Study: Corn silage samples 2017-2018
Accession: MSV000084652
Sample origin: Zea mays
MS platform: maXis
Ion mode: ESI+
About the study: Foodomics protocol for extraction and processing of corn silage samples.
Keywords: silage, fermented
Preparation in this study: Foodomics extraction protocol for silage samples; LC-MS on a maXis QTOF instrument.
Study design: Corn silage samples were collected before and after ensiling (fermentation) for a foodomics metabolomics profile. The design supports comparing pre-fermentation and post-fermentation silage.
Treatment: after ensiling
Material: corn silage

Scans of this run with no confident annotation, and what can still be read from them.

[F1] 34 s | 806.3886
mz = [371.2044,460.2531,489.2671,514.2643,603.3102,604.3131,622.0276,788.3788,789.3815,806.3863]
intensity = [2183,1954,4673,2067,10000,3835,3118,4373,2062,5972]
Losses from the precursor: H2O to 788.3788, C8H13NO5 to 603.3102. Formula: undetermined. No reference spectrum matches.

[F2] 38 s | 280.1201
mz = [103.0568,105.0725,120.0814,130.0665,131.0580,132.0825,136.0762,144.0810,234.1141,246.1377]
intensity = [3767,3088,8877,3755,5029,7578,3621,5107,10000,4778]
Likely formula C14H17NO5 ([M+H]+, ion C14H18NO5+). Estimated probability 0.78.
Peak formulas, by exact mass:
- 234.1141 C13H16NO3+ loss of CH2O2
- 144.0810 C10H10N+
- 136.0762 C8H10NO+
- 132.0825 C9H10N+
- 130.0665 C9H8N+
- 120.0814 C8H10N+
- 103.0568 C8H7+

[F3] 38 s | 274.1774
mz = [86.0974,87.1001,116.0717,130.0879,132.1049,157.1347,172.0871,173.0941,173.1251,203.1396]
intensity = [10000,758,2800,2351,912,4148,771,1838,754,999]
Likely formula C12H23N3O4 ([M+H]+, ion C12H24N3O4+). Likely class: Carboxylic acids and derivatives. Estimated probability 0.84.
Possible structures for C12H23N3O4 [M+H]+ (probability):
- Ala-Ile-Ala, CCC(C)C(NC(=O)C(C)N)C(=O)NC(C)C(=O)O: 0.34
- Leu-Ala-Ala, CC(C)CC(N)C(=O)NC(C)C(=O)NC(C)C(=O)O: 0.08
- Ile-Ala-Ala, CCC(C)C(N)C(=O)NC(C)C(=O)NC(C)C(=O)O: 0.06
- something else: 0.52
Peak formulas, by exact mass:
- 203.1396 C9H19N2O3+ loss of C3H5NO
- 173.0941 C7H13N2O3+
- 172.0871 C10H10N3+
- 157.1347 C8H17N2O+
- 130.0879 C6H12NO2+
- 116.0717 C5H10NO2+
- 86.0974 C5H12N+

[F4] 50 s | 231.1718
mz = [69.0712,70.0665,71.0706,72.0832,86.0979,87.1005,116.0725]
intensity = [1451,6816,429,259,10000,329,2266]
Tentatively H-Ile-Val-OH, CCC(C)C(N)C(=O)NC(C(=O)O)C(C)C or a related isomer (C11H22N2O3, [M+H]+). Likely class: Carboxylic acids and derivatives. Estimated probability 0.58.
Possible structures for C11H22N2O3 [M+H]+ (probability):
- H-Ile-Val-OH, CCC(C)C(N)C(=O)NC(C(=O)O)C(C)C: 0.11
- Leucylvaline, CC(C)CC(N)C(=O)NC(C(=O)O)C(C)C: 0.09
- something else: 0.80
Peak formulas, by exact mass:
- 116.0725 C5H10NO2+
- 86.0979 C5H12N+
- 70.0665 C4H8N+
- 69.0712 C5H9+

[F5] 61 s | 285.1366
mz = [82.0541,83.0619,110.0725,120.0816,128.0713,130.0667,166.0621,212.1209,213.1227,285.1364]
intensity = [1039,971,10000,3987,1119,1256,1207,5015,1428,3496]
Tentatively CYCLO(-HIS-PHE), O=C1NC(Cc2cnc[nH]2)C(=O)NC1Cc1ccccc1 or a related isomer (C15H16N4O2, [M+H]+). Likely class: Carboxylic acids and derivatives. Estimated probability 0.59.
Possible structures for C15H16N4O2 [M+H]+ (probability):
- CYCLO(-HIS-PHE), O=C1NC(Cc2cnc[nH]2)C(=O)NC1Cc1ccccc1: 0.59
- something else: 0.41
Peak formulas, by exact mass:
- 285.1364 precursor
- 212.1209 C13H14N3+ loss of C2H3NO2
- 166.0621 C7H8N3O2+
- 130.0667 C9H8N+
- 128.0713 C6H10NO2+
- 120.0816 C8H10N+
- 110.0725 C5H8N3+
- 83.0619 C4H7N2+

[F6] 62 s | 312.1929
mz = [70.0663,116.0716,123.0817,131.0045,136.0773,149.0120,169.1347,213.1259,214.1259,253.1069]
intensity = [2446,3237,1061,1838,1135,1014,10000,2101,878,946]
Likely formula C15H25N3O4 ([M+H]+, ion C15H26N3O4+). Likely class: Carboxylic acids and derivatives. Estimated probability 0.84.
Possible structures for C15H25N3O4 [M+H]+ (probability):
- Val-pro-pro, CC(C)C(N)C(=O)N1CCCC1C(=O)N1CCCC1C(=O)O: 0.37
- Pro-Val-Pro, CC(C)C(NC(=O)C1CCCN1)C(=O)N1CCCC1C(=O)O: 0.24
- something else: 0.39
Peak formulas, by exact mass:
- 214.1259 C14H16NO+ loss of CH10N2O3
- 213.1259 C10H17N2O3+ loss of C5H9NO
- 169.1347 C9H17N2O+
- 136.0773 C8H10NO+
- 123.0817 C8H11O+
- 116.0716 C5H10NO2+
- 70.0663 C4H8N+

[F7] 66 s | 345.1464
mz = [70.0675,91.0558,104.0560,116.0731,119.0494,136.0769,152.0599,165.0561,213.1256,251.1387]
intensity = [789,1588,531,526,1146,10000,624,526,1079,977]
Likely Tyr-Tyr, NC(Cc1ccc(O)cc1)C(=O)NC(Cc1ccc(O)cc1)C(=O)O or a close isomer (C18H20N2O5, [M+H]+). Likely class: Carboxylic acids and derivatives. Estimated probability 0.80.
Possible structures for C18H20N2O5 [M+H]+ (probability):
- Tyr-Tyr, NC(Cc1ccc(O)cc1)C(=O)NC(Cc1ccc(O)cc1)C(=O)O: 0.80
- something else: 0.20
Peak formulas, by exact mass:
- 213.1256 C10H17N2O3+
- 165.0561 C9H9O3+
- 136.0769 C8H10NO+
- 119.0494 C8H7O+
- 116.0731 C5H10NO2+
- 91.0558 C7H7+

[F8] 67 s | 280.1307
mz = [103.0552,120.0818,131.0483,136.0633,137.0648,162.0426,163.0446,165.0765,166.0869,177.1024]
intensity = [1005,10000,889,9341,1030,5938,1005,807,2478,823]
Formula candidates: C13H18N3O4+, score 0.55. Top candidate: [M+H]+ of C13H17N3O4. Assuming C13H18N3O4+: fragments: 177.1024 C10H13N2O+, 166.0869 C9H12NO2+, 136.0633 C4H10NO4+, 120.0818 C8H10N+, 103.0552 C8H7+. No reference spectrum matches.

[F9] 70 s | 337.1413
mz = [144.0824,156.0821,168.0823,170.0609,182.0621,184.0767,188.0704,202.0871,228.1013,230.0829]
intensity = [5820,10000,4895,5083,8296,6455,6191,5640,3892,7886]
Formula candidates: C16H21N2O6+, score 0.65. Top candidate: [M+H]+ of C16H20N2O6. Assuming C16H21N2O6+: fragments: 230.0829 C13H12NO3+, 202.0871 C12H12NO2+, 184.0767 C12H10NO+, 182.0621 C12H8NO+, 170.0609 C11H8NO+, 168.0823 C12H10N+, 156.0821 C11H10N+, 144.0824 C10H10N+. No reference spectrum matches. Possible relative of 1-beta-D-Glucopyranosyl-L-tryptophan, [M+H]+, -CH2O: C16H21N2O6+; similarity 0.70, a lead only.

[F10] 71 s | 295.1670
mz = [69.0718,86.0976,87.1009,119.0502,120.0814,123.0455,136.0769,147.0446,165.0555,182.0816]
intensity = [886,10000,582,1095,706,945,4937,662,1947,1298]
Tentatively H-Leu-Tyr-OH, CC(C)CC(N)C(=O)NC(Cc1ccc(O)cc1)C(=O)O or a related isomer (C15H22N2O4, [M+H]+). Likely class: Carboxylic acids and derivatives. Estimated probability 0.56.
Possible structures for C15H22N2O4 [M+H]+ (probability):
- H-Leu-Tyr-OH, CC(C)CC(N)C(=O)NC(Cc1ccc(O)cc1)C(=O)O: 0.56
- Ile-Tyr, CCC(C)C(N)C(=O)NC(Cc1ccc(O)cc1)C(=O)O: 0.09
- something else: 0.35
Peak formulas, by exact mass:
- 182.0816 C9H12NO3+
- 165.0555 C9H9O3+
- 147.0446 C9H7O2+
- 136.0769 C8H10NO+
- 123.0455 C7H7O2+
- 120.0814 C8H10N+
- 119.0502 C8H7O+
- 86.0976 C5H12N+
- 69.0718 C5H9+

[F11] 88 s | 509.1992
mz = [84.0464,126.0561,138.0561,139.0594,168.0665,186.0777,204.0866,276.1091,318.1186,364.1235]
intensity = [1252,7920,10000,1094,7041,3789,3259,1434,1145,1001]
Small ions: 84.0464 C4H6NO+. Formula: undetermined. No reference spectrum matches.

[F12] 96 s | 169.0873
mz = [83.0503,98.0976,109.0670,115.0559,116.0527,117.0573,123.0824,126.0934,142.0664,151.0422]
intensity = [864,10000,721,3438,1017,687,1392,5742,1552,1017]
Ion formula probably C9H13O3+. This spectrum alone may not be enough to confirm it. Some main peaks are unassigned, so the spectrum may be mixed.

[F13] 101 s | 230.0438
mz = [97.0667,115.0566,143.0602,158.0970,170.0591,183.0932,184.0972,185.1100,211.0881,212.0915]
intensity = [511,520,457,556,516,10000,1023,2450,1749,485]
The ion is C10H9NNaO4+. This ion alone may not settle the call. Some main peaks are unassigned, so the spectrum may be mixed.

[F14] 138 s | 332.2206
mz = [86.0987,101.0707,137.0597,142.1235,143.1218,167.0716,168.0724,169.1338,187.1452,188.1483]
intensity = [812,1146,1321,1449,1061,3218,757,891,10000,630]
Small ions: 101.0707 C4H9N2O+, 86.0987 C5H12N+. Formula candidates: C15H30N3O5+, score 0.48. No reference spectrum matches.

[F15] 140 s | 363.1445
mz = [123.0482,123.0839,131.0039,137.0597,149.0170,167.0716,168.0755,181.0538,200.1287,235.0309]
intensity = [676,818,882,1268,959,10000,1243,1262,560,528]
Ion formula probably C19H23O7+. Estimated probability 0.69.
Peak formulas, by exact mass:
- 167.0716 C9H11O3+
- 137.0597 C8H9O2+

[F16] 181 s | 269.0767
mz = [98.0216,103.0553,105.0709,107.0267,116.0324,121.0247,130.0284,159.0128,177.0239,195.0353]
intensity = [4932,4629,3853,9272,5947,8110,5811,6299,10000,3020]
Formula: undetermined. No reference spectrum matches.

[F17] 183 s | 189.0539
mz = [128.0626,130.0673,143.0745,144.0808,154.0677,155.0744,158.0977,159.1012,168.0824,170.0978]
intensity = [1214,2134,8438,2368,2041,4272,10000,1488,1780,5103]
The ion is C9H10NaO3+. This ion alone may not settle the call. Some main peaks are unassigned, so the spectrum may be mixed.

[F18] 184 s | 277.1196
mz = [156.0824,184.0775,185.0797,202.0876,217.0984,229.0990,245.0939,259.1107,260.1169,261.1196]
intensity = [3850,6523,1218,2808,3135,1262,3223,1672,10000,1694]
Tentatively COc1ccc(-c2nc(C)c(C(C)=O)n2O)cc1OC (C14H16N2O4, [M+H]+). Estimated probability 0.63.
Possible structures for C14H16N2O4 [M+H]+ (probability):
- COc1ccc(-c2nc(C)c(C(C)=O)n2O)cc1OC: 0.63
- CC1CN1C1=CC(=O)c2c(c(CO)c(CO)n2C)C1=O: 0.09
- something else: 0.28
Peak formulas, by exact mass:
- 259.1107 C14H15N2O3+ loss of H2O
- 245.0939 C13H13N2O3+ loss of CH4O
- 229.0990 C13H13N2O2+ loss of CH4O2
- 217.0984 C12H13N2O2+ loss of C2H4O2
- 202.0876 C12H12NO2+ loss of C2H5NO2
- 184.0775 C12H10NO+ loss of C2H7NO3
- 156.0824 C11H10N+

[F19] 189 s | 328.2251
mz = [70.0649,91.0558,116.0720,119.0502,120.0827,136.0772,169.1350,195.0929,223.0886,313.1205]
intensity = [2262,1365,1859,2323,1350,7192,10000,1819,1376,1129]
Ion formula probably C16H30N3O4+. Estimated probability 0.52.
Possible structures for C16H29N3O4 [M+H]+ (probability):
- Pro-Val-Ile, CCC(C)C(NC(=O)C(NC(=O)C1CCCN1)C(C)C)C(=O)O: 0.40
- something else: 0.60
Peak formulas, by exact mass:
- 169.1350 C9H17N2O+
- 136.0772 C8H10NO+
- 120.0827 C8H10N+
- 119.0502 C8H7O+
- 116.0720 C5H10NO2+
- 91.0558 C7H7+
- 70.0649 C4H8N+

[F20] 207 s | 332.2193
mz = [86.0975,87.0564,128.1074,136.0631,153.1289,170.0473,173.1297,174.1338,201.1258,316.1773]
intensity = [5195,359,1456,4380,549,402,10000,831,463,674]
Small ions: 86.0975 C5H12N+. Often a marker: 86.0975 (leucine or isoleucine immonium); isomers are possible. Formula candidates: C15H30N3O5+, score 0.26. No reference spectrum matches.

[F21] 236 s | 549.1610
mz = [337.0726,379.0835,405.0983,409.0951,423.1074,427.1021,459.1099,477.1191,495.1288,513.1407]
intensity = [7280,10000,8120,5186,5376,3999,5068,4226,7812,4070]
Likely formula C26H28O13 ([M+H]+, ion C26H29O13+). Likely class: Flavonoids. Estimated probability 0.99.
Possible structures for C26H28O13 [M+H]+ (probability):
- CC1OC(c2c(O)c(C3OCC(O)C(O)C3O)c3oc(-c4ccc(O)cc4)cc(=O)c3c2O)C(O)C(O)C1O (in silico): 0.08
- CC1OC(c2c(O)c(C3OCC(O)C(O)C3O)c(O)c3c(=O)cc(-c4ccc(O)cc4)oc23)C(O)C(O)C1O (in silico): 0.04
- something else: 0.88
Peak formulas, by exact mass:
- 513.1407 C26H25O11+ loss of 2 H2O
- 495.1288 C26H23O10+ loss of 3 H2O
- 477.1191 C26H21O9+ loss of H8O4
- 459.1099 C26H19O8+ loss of H10O5
- 427.1021 C22H19O9+
- 423.1074 C23H19O8+
- 405.0983 C23H17O7+
- 337.0726 C19H13O6+

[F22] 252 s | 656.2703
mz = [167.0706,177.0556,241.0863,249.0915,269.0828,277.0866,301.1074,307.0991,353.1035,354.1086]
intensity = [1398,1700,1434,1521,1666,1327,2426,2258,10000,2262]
Formula candidates: C27H47NO15P+, score 0.09. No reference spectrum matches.

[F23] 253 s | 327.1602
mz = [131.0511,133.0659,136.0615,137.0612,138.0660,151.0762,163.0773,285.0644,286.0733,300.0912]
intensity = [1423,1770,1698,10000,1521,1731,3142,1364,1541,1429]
Likely formula C20H22O4 ([M+H]+, ion C20H23O4+). Estimated probability 0.75.
Possible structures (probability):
- CC=Cc1cc(OC)c2c(c1)C(C)C(c1ccc(O)c(OC)c1)O2 as [M+H]+: 0.08
- Secoisolariciresinol, COc1cc(CC(CO)C(CO)Cc2ccc(O)c(OC)c2)ccc1O as [M+H-2H2O]+: 0.08
- something else: 0.84
Peak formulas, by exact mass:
- 163.0773 C10H11O2+
- 151.0762 C9H11O2+
- 137.0612 C8H9O2+
- 133.0659 C9H9O+
- 131.0511 C9H7O+

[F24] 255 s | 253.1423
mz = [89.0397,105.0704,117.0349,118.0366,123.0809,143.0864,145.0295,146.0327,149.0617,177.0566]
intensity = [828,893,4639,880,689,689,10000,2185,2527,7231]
Small ions: 89.0397 C7H5+. Formula: undetermined. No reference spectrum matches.

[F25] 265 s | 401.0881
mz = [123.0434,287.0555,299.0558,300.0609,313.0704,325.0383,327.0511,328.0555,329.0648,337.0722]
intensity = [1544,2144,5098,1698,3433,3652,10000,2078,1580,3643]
Ion formula probably C20H17O9+. Estimated probability 0.50.
Peak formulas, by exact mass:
- 337.0722 C19H13O6+ loss of CH2O2 + H2O
- 327.0511 C17H11O7+ loss of C3H6O2
- 325.0383 C17H9O7+ loss of C3H8O2
- 313.0704 C17H13O6+ loss of C3H4O3
- 299.0558 C16H11O6+
- 287.0555 C15H11O6+

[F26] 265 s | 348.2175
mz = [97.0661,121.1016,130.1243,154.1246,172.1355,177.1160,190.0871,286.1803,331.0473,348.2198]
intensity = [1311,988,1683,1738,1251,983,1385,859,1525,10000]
Formula: undetermined. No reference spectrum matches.

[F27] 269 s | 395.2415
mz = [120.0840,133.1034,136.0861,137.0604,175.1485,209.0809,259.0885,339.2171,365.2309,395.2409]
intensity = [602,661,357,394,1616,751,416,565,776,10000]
Losses from the precursor: CH2O to 365.2309. Formula: undetermined. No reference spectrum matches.

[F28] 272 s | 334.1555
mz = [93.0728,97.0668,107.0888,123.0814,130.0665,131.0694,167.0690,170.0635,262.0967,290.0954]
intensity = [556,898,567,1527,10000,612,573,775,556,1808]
Small ions: 130.0665 C9H8N+, 97.0668 C6H9O+. Often a marker: 130.0665 (indole methylene); isomers are possible. Formula: undetermined. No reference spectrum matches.

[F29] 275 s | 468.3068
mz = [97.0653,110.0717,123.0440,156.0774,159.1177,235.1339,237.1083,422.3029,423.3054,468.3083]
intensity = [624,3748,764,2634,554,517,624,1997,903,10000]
Losses from the precursor: CH2O2 to 422.3029. Formula candidates: C24H42N3O6+, score 0.12. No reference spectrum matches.

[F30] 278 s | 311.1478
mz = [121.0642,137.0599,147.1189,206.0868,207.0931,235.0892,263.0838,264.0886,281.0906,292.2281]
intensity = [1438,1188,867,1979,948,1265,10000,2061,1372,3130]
Small ions: 147.1189 C11H15+. Formula: undetermined. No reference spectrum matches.
